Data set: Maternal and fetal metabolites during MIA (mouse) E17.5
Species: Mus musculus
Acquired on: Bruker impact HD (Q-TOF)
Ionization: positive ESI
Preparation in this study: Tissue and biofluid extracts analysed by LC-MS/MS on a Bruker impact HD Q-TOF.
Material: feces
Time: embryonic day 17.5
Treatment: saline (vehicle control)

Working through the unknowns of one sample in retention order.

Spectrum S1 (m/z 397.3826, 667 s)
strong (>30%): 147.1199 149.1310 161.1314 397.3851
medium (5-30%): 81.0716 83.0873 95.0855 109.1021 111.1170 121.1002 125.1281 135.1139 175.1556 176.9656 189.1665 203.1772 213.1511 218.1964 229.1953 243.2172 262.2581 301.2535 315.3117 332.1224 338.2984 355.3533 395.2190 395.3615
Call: Low-mass fragments fit 161.1314 C12H17+, 121.1002 C9H13+, 111.1170 C8H15+, 95.0855 C7H11+.

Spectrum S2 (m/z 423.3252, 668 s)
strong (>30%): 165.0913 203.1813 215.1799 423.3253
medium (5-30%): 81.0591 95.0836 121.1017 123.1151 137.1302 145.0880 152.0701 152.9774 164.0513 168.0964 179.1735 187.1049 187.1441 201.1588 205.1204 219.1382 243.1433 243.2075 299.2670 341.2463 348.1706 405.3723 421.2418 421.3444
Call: Best ion formula, uncertain: C29H43O2+. Much of the strong signal is not assigned to this ion.

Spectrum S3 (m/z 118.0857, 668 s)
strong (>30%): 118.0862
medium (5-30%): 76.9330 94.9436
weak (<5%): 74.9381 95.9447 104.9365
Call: Best ion formula, uncertain: C5H12NO2+.

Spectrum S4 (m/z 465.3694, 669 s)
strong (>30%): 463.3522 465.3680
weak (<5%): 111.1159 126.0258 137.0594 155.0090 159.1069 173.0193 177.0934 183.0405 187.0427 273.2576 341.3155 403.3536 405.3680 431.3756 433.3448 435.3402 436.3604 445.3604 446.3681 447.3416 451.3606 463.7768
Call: Best ion formula, uncertain: C30H50NaO2+. Another ion of the same compound would help confirm this.

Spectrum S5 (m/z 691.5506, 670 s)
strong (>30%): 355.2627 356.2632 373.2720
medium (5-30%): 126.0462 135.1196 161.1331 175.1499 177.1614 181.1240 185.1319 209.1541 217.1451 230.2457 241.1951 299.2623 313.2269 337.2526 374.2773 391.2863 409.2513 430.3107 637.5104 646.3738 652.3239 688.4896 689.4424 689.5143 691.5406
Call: Best ion formula, uncertain: C42H75O7+.
Annotated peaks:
  185.1319: C14H17+
  209.1541: C13H21O2+
  241.1951: C18H25+
  337.2526: C24H33O+
  355.2627: C24H35O2+
  373.2720: C24H37O3+
  691.5406: precursor

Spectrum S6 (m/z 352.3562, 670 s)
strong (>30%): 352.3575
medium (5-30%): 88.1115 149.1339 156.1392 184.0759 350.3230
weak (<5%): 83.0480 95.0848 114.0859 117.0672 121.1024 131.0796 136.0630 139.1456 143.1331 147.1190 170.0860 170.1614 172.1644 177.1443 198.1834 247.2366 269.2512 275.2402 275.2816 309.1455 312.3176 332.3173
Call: Low-mass fragments fit 95.0848 C7H11+, 88.1115 C5H14N+.

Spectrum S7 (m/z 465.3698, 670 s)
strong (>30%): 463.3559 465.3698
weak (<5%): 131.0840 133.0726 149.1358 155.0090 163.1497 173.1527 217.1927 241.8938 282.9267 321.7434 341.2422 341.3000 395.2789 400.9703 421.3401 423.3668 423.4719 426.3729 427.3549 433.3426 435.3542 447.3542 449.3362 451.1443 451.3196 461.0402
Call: Composition C30H50NaO2+; not identified further. Another ion of the same compound would help confirm this.

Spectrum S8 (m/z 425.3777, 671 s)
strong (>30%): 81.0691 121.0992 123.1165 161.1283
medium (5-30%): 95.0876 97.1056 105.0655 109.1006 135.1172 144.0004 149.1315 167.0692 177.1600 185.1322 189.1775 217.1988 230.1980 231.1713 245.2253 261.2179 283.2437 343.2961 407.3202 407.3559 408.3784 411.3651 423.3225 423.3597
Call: Low-mass fragments fit 149.1315 C11H17+, 135.1172 C10H15+, 123.1165 C9H15+, 109.1006 C8H13+, 81.0691 C6H9+.

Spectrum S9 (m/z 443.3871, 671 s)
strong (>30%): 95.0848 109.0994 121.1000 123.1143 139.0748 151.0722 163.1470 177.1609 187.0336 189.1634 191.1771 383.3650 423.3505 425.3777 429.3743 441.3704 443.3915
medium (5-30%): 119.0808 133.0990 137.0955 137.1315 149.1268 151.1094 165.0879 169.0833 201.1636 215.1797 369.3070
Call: Precursor loses C2H4O2 to 383.3650. Formula candidates: C30H51O2+ (53% of fragment height). If C30H51O2+: assigned ions: 425.3777 C30H49O+, 383.3650 C28H47+, 215.1797 C16H23+, 201.1636 C15H21+, 189.1634 C14H21+, 163.1470 C12H19+, 139.0748 C8H11O2+, 137.1315 C10H17+, 137.0955 C9H13O+, 121.1000 C9H13+, 95.0848 C7H11+.

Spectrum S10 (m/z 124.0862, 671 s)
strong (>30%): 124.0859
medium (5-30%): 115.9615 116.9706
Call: Best ion formula, uncertain: C6H10N3+. This scan alone may not settle the call.

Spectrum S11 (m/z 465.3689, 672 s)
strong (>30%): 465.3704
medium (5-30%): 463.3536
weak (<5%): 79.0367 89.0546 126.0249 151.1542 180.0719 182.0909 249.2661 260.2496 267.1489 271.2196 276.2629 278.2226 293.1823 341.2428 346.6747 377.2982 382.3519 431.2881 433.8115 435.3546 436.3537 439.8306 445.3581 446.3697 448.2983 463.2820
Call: Composition C30H50NaO2+; not identified further. Another ion of the same compound would help confirm this.

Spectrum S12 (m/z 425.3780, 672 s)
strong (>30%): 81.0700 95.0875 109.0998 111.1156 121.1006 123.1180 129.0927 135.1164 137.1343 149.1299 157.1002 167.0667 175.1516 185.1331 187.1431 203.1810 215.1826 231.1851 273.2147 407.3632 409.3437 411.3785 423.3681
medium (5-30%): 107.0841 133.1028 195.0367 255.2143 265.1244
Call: Low-mass fragments fit 157.1002 C12H13+, 135.1164 C10H15+, 121.1006 C9H13+, 111.1156 C8H15+, 81.0700 C6H9+.

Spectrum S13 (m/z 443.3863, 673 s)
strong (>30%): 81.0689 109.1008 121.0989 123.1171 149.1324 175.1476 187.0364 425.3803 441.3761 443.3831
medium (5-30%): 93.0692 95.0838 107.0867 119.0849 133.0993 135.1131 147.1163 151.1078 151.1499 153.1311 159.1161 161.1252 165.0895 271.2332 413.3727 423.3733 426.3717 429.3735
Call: Composition C30H51O2+; not identified further.

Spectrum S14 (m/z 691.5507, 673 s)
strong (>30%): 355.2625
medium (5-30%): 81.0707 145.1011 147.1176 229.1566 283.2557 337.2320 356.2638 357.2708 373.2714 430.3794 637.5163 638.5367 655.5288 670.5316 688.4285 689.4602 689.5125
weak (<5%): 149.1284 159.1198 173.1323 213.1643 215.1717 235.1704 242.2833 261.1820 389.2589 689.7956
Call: Best ion formula, uncertain: C42H75O7+. This scan alone may not settle the call.
Annotated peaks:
  81.0707: C6H9+
  145.1011: C11H13+
  173.1323: C13H17+
  213.1643: C16H21+
  229.1566: C16H21O+
  261.1820: C17H25O2+
  355.2625: C24H35O2+
  373.2714: C24H37O3+
  637.5163: C42H69O4+ (3 H2O lost)
  655.5288: C42H71O5+ (2 H2O lost)

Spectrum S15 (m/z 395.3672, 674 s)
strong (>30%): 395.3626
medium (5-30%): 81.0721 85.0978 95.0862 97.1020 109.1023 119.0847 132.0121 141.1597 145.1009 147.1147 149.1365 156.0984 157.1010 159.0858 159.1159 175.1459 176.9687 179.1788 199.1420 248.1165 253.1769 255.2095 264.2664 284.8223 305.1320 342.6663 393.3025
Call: Best ion formula, uncertain: C29H47+.
